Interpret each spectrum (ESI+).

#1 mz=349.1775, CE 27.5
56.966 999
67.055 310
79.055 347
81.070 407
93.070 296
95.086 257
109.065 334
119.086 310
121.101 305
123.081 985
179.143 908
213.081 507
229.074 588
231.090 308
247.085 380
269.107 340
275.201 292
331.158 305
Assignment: Small ions: 123.081 C8H11O+, 121.101 C9H13+, 119.086 C9H11+, 109.065 C7H9O+, 95.086 C7H11+, 93.070 C7H9+, 81.070 C6H9+, 79.055 C6H7+.

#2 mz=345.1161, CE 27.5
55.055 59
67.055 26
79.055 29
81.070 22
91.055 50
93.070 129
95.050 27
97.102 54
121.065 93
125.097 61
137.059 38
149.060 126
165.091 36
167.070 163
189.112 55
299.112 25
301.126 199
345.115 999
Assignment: Formula candidates: C19H21O4S+ 0.27. Mass differences fit CO2 to 301.126. Small ions: 125.097 C8H13O+, 121.065 C8H9O+, 97.102 C7H13+, 95.050 C6H7O+, 93.070 C7H9+, 91.055 C7H7+, 81.070 C6H9+. Commonly read as 91.055 (benzyl or tropylium), though other structures fit.

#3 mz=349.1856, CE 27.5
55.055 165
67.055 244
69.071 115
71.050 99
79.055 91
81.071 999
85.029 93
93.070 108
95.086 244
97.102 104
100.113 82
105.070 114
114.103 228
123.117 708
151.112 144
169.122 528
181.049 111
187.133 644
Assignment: C16H29O8+; most likely C16H28O8 as [M+H]+. No structure assigned. (p = 0.71).
Peak assignments: m/z 187.133 C10H19O3+ (loss of C6H10O5) | m/z 181.049 C9H9O4+ (loss of C7H20O4) | m/z 169.122 C10H17O2+ (loss of C6H12O6) | m/z 151.112 C10H15O+ (loss of C6H14O7) | m/z 123.117 C9H15+ | m/z 105.070 C8H9+ | m/z 97.102 C7H13+ | m/z 95.086 C7H11+ | m/z 93.070 C7H9+ | m/z 85.029 C4H5O2+ | m/z 81.071 C6H9+ | m/z 79.055 C6H7+ | m/z 71.050 C4H7O+ | m/z 69.071 C5H9+ | m/z 67.055 C5H7+ | m/z 55.055 C4H7+

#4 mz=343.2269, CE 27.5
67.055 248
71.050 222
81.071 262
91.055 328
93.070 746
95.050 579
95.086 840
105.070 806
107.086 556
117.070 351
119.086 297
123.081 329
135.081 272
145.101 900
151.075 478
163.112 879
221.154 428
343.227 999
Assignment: Small ions: 163.112 C11H15O+, 145.101 C11H13+, 135.081 C9H11O+, 123.081 C8H11O+, 119.086 C9H11+, 117.070 C9H9+, 107.086 C8H11+, 105.070 C8H9+, 95.086 C7H11+, 95.050 C6H7O+, 93.070 C7H9+, 91.055 C7H7+, 81.071 C6H9+. Commonly read as 91.055 (benzyl or tropylium), though other structures fit.

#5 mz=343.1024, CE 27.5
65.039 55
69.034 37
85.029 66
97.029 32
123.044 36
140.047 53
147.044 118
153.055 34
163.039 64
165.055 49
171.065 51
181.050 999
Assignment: [M+H-H2O]+ of C15H20O10; a weak lead is COc1cc(C(=O)OCC2OC(O)C(O)C(O)C2O)cc(OC)c1O or something close to it. (p = 0.55).
Peak assignments: m/z 181.050 C9H9O4+ (loss of C6H10O5) | m/z 171.065 C8H11O4+ (loss of C7H8O5) | m/z 165.055 C9H9O3+ (loss of C6H10O6) | m/z 163.039 C9H7O3+ (loss of C6H12O6) | m/z 147.044 C9H7O2+ (loss of C6H12O7) | m/z 85.029 C4H5O2+ | m/z 65.039 C5H5+
Chance of each structure for C15H20O10 [M+H-H2O]+: COc1cc(C(=O)OCC2OC(O)C(O)C(O)C2O)cc(OC)c1O: 55% | Benzoic acid + 1O, 2MeO, O-Hex, COc1cc(C(=O)OC2OC(CO)C(O)C(O)C2O)cc(OC)c1O: 5% | something else: 40%

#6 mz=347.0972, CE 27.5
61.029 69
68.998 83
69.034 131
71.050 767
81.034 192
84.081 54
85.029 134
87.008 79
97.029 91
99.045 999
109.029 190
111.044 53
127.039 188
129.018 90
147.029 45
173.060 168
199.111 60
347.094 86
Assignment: C14H19O10+; most likely C14H18O10 as [M+H]+. No structure assigned. (p = 0.84).
Peak assignments: m/z 347.094 C14H19O10+ precursor | m/z 173.060 C11H9O2+ (loss of C3H10O8) | m/z 147.029 C5H7O5+ | m/z 129.018 C5H5O4+ | m/z 127.039 C6H7O3+ | m/z 111.044 C6H7O2+ | m/z 109.029 C6H5O2+ | m/z 99.045 C5H7O2+ | m/z 97.029 C5H5O2+ | m/z 87.008 C3H3O3+ | m/z 85.029 C4H5O2+ | m/z 81.034 C5H5O+ | m/z 71.050 C4H7O+ | m/z 69.034 C4H5O+ | m/z 68.998 C3HO2+ | m/z 61.029 C2H5O2+

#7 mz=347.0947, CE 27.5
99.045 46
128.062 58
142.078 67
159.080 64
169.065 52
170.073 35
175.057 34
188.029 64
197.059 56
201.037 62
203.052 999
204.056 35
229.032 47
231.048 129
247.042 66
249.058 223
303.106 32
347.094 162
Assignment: Formula candidates: C18H19O5S+ 0.65. The first would be C18H18O5S as [M+H]+. Under C18H19O5S+: peaks explained: 249.058 C13H13O3S+, 247.042 C13H11O3S+, 231.048 C13H11O2S+, 229.032 C13H9O2S+, 203.052 C12H11OS+, 201.037 C12H9OS+, 197.059 C13H9O2+, 169.065 C12H9O+, 159.080 C11H11O+, 99.045 C5H7O2+.

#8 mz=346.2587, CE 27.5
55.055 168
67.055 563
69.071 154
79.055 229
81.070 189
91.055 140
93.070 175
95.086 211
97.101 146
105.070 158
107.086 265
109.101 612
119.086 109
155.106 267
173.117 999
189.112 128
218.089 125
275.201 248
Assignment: C18H36NO5+; most likely C18H32O5 as [M+NH4]+. No structure assigned. Class: Fatty Acyls. (p = 0.84).
Peak assignments: m/z 275.201 C18H27O2+ (loss of H9NO3) | m/z 189.112 C9H17O4+ (loss of C9H19NO) | m/z 173.117 C9H17O3+ (loss of C9H19NO2) | m/z 155.106 C9H15O2+ (loss of C9H21NO3) | m/z 119.086 C9H11+ | m/z 109.101 C8H13+ | m/z 107.086 C8H11+ | m/z 105.070 C8H9+ | m/z 97.101 C7H13+ | m/z 95.086 C7H11+ | m/z 93.070 C7H9+ | m/z 91.055 C7H7+ | m/z 81.070 C6H9+ | m/z 79.055 C6H7+ | m/z 69.071 C5H9+ | m/z 67.055 C5H7+ | m/z 55.055 C4H7+

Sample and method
Source given for the study: Leonurus japonicus
Instrument: Q Exactive
Study: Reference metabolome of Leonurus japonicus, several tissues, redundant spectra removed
